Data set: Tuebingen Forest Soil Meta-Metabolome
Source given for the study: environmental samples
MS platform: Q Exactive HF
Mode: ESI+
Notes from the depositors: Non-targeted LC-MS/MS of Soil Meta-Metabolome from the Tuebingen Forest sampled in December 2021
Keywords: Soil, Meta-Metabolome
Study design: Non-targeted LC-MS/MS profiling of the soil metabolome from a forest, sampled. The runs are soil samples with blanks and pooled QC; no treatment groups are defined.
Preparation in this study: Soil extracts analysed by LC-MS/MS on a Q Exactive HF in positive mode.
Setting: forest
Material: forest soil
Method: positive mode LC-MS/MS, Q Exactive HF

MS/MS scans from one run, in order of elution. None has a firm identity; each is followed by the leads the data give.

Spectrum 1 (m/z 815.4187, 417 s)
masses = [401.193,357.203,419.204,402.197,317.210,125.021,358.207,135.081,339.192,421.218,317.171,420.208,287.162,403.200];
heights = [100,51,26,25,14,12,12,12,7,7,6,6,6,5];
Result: Ion formula probably C42H64NaO14+. (p = 0.76).
Peaks: 421.218 C30H29O2+; 419.204 C21H32NaO7+; 401.193 C21H30NaO6+; 357.203 C20H30NaO4+; 317.210 C18H30NaO3+; 287.162 C16H24NaO3+; 135.081 C9H11O+; 125.021 C4H6NaO3+

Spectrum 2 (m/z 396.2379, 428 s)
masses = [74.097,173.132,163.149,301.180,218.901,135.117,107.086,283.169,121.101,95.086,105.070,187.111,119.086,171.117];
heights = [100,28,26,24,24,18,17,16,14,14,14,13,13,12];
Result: Ion formula probably C21H34NO6+. (p = 0.84).
Peaks: 301.180 C19H25O3+ (loss of C2H9NO3); 283.169 C19H23O2+; 187.111 C13H15O+; 173.132 C13H17+; 171.117 C13H15+; 163.149 C12H19+; 135.117 C10H15+; 119.086 C9H11+; 107.086 C8H11+; 105.070 C8H9+; 95.086 C7H11+

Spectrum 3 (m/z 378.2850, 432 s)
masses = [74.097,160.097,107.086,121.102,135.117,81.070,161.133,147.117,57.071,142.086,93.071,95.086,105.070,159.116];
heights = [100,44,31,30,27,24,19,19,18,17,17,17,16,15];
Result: Ion formula probably C19H40NO6+. (p = 0.77).
Peaks: 161.133 C12H17+; 160.097 C7H14NO3+; 147.117 C11H15+; 135.117 C10H15+; 107.086 C8H11+; 105.070 C8H9+; 95.086 C7H11+; 93.071 C7H9+; 81.070 C6H9+; 57.071 C4H9+

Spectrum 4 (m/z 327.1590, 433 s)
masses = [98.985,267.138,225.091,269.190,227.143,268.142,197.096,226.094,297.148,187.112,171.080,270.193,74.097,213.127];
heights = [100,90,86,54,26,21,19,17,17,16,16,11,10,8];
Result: Ion formula C20H23O4+; adduct and structure open. (p = 0.98).
Peaks: 297.148 C19H21O3+ (loss of CH2O); 267.138 C18H19O2+ (loss of C2H4O2); 227.143 C16H19O+; 225.091 C15H13O2+; 213.127 C15H17O+; 197.096 C14H13O+; 187.112 C13H15O+; 171.080 C12H11O+

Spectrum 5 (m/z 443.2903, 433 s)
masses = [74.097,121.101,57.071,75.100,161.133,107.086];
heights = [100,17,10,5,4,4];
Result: Ion formula probably C26H39N2O4+. (p = 0.60).
Peaks: 161.133 C12H17+; 74.097 C4H12N+; 57.071 C4H9+

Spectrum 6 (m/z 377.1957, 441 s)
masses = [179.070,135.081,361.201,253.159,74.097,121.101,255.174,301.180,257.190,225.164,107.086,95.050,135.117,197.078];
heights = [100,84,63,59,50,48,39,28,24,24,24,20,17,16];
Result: C21H29O6+; most likely C21H28O6 as [M+H]+. No structure assigned. (p = 0.82).
Peaks: 301.180 C19H25O3+ (loss of C2H4O3); 257.190 C18H25O+; 255.174 C18H23O+; 253.159 C18H21O+; 225.164 C17H21+; 179.070 C10H11O3+; 135.117 C10H15+; 135.081 C9H11O+; 107.086 C8H11+; 95.050 C6H7O+

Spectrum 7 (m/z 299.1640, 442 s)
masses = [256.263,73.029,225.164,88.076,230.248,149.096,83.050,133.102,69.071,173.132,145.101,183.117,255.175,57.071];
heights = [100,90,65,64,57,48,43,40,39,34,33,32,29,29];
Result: Mass differences fit CO2 to 255.175, C2H2O3 to 225.164. By mass alone: 149.096 C10H13O+, 145.101 C11H13+, 88.076 C4H10NO+, 83.050 C5H7O+.

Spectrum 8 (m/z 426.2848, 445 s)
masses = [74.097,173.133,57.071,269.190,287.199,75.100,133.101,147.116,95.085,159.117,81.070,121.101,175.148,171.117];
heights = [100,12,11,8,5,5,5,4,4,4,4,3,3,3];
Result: Ion formula probably C23H40NO6+. (p = 0.59).
Peaks: 173.133 C13H17+; 147.116 C11H15+; 74.097 C4H12N+; 57.071 C4H9+

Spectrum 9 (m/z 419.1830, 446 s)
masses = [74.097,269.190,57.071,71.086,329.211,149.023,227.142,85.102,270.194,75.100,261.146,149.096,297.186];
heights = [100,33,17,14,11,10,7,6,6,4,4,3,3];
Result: Ion formula probably C21H32KO6+. Another ion of the same compound would help confirm this. Some main peaks are unassigned, so the spectrum may be mixed.

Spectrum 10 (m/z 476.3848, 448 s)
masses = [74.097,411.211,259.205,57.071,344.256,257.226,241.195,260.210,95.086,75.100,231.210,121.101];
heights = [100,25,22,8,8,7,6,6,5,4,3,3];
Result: By mass alone: 74.097 C4H12N+. Ranked ion formulas (unconfirmed): C28H50N3O3+ 0.27.

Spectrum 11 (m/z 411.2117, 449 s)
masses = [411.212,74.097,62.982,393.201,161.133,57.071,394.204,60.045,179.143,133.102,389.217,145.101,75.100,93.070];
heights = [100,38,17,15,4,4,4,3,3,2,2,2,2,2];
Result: By mass alone: 161.133 C12H17+, 93.070 C7H9+, 74.097 C4H12N+, 60.045 C2H6NO+.

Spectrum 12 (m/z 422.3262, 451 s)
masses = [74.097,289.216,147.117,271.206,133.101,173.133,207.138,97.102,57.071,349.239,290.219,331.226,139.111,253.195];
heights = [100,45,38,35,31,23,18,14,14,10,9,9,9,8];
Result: Ion formula probably C25H44NO4+. (p = 0.62).
Peaks: 349.239 C21H33O4+ (loss of C4H11N); 289.216 C19H29O2+; 207.138 C13H19O2+; 173.133 C13H17+; 147.117 C11H15+; 139.111 C9H15O+; 97.102 C7H13+; 74.097 C4H12N+; 57.071 C4H9+

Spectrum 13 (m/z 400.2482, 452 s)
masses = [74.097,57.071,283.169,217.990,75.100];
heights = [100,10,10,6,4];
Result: By mass alone: 74.097 C4H12N+. Ranked ion formulas (unconfirmed): C24H34NO4+ 0.42.

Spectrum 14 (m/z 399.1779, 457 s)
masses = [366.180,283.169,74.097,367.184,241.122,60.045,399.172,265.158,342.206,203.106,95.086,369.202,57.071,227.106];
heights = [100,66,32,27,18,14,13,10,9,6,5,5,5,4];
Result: Ion formula C21H28NaO6+; adduct and structure open. Another ion of the same compound would help confirm this.

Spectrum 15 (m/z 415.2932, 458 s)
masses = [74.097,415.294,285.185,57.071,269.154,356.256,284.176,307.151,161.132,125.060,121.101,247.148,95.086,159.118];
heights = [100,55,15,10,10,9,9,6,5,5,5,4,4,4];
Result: Ion formula probably C23H40N2NaO3+. Another ion of the same compound would help confirm this. (p = 0.76).
Peaks: 415.294 C23H40N2NaO3+ (precursor); 161.132 C12H17+; 125.060 C7H9O2+; 74.097 C4H12N+; 57.071 C4H9+

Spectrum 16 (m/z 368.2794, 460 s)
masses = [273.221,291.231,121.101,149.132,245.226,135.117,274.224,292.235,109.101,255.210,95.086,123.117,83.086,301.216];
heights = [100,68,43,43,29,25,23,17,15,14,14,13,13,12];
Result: C21H38NO4+; most likely C21H34O4 as [M+NH4]+. No structure assigned.

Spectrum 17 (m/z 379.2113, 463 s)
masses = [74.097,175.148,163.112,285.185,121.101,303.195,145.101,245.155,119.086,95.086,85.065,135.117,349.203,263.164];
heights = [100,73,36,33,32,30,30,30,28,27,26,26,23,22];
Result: C21H31O6+; most likely C21H30O6 as [M+H]+. No structure assigned. (p = 0.83).
Peaks: 303.195 C19H27O3+ (loss of C2H4O3); 285.185 C19H25O2+ (loss of C2H6O4); 263.164 C16H23O3+; 245.155 C16H21O2+; 175.148 C13H19+; 163.112 C11H15O+; 145.101 C11H13+; 135.117 C10H15+; 119.086 C9H11+; 95.086 C7H11+; 85.065 C5H9O+

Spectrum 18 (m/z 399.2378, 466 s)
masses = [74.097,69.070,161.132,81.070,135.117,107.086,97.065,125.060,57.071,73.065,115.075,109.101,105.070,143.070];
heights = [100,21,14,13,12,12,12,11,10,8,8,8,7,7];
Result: Ion formula C21H35O7+; adduct and structure open. Another ion of the same compound would help confirm this. (p = 0.92).
Peaks: 161.132 C12H17+; 143.070 C7H11O3+; 135.117 C10H15+; 125.060 C7H9O2+; 115.075 C6H11O2+; 109.101 C8H13+; 107.086 C8H11+; 105.070 C8H9+; 97.065 C6H9O+; 81.070 C6H9+; 73.065 C4H9O+; 69.070 C5H9+; 57.071 C4H9+

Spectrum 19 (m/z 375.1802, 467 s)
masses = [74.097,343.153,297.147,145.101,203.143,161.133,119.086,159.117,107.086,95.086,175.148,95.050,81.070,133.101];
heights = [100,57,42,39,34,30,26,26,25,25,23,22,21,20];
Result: Ion formula probably C21H27O6+. (p = 0.84).
Peaks: 203.143 C14H19O+; 175.148 C13H19+; 161.133 C12H17+; 159.117 C12H15+; 145.101 C11H13+; 119.086 C9H11+; 107.086 C8H11+; 95.086 C7H11+; 95.050 C6H7O+; 81.070 C6H9+

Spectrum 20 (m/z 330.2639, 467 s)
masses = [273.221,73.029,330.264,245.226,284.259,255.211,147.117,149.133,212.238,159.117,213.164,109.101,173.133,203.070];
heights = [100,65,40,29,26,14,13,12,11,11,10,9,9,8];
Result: Ion formula probably C18H36NO4+. (p = 0.66).
Peaks: 330.264 C18H36NO4+ (precursor); 284.259 C17H34NO2+ (loss of CH2O2); 213.164 C16H21+; 212.238 C14H30N+; 173.133 C13H17+; 159.117 C12H15+; 149.133 C11H17+; 147.117 C11H15+; 109.101 C8H13+; 73.029 C3H5O2+

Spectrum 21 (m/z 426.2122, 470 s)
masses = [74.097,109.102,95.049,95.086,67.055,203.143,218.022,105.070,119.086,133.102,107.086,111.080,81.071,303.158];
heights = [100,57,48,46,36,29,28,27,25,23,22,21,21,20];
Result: Ion formula probably C21H32NO8+. (p = 0.82).
Peaks: 218.022 C11H6O5+•; 203.143 C14H19O+; 119.086 C9H11+; 111.080 C7H11O+; 109.102 C8H13+; 107.086 C8H11+; 105.070 C8H9+; 95.086 C7H11+; 95.049 C6H7O+; 81.071 C6H9+; 67.055 C5H7+

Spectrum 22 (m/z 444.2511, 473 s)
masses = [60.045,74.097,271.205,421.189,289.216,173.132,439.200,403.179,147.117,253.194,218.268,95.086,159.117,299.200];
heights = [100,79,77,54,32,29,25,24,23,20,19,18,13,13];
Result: By mass alone: 159.117 C12H15+, 147.117 C11H15+, 95.086 C7H11+, 74.097 C4H12N+.

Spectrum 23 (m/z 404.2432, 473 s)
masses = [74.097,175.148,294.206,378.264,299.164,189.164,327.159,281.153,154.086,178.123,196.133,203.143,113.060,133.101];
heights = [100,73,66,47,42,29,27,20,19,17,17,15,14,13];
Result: Ion formula probably C23H34NO5+. (p = 0.84).
Peaks: 327.159 C20H23O4+ (loss of C3H11NO); 299.164 C19H23O3+; 294.206 C17H28NO3+; 203.143 C14H19O+; 196.133 C11H18NO2+; 189.164 C14H21+; 178.123 C11H16NO+; 175.148 C13H19+; 154.086 C8H12NO2+; 113.060 C6H9O2+; 74.097 C4H12N+

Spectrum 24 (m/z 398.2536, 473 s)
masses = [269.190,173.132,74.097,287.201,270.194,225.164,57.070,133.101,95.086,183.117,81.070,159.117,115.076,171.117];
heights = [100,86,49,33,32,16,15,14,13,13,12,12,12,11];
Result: Ion formula probably C21H36NO6+. (p = 0.82).
Peaks: 287.201 C19H27O2+; 269.190 C19H25O+; 183.117 C14H15+; 173.132 C13H17+; 171.117 C13H15+; 159.117 C12H15+; 115.076 C6H11O2+; 95.086 C7H11+; 81.070 C6H9+; 57.070 C4H9+

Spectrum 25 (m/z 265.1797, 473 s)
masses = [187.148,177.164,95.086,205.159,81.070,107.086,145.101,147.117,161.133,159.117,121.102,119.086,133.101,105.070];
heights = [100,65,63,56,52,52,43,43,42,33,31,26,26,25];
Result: C16H25O3+; most likely C16H24O3 as [M+H]+. No structure assigned. (p = 0.85).
Peaks: 205.159 C14H21O+ (loss of C2H4O2); 187.148 C14H19+ (loss of C2H6O3); 177.164 C13H21+ (loss of C3H4O3); 161.133 C12H17+; 159.117 C12H15+; 147.117 C11H15+; 145.101 C11H13+; 119.086 C9H11+; 107.086 C8H11+; 105.070 C8H9+; 95.086 C7H11+; 81.070 C6H9+

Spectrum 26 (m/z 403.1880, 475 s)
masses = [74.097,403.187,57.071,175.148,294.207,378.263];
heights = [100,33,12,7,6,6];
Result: Ion formula C21H32KO5+; adduct and structure open. Another ion of the same compound would help confirm this. Some main peaks are unassigned, so the spectrum may be mixed.

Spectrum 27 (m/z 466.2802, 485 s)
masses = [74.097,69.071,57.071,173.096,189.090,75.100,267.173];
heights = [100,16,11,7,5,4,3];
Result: Ion formula C25H40NO7+; adduct and structure open. A better scan would help confirm this. (p = 0.93).
Peaks: 173.096 C12H13O+; 69.071 C5H9+; 57.071 C4H9+

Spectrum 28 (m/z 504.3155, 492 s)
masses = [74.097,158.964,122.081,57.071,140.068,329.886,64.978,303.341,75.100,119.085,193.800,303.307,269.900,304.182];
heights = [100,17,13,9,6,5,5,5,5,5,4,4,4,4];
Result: By mass alone: 122.081 C4H12NO3+, 74.097 C4H12N+.

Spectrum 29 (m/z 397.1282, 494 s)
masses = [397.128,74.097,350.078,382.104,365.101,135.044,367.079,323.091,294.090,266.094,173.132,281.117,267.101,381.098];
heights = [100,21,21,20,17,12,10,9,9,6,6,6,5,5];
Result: Ion formula probably C22H21O7+.
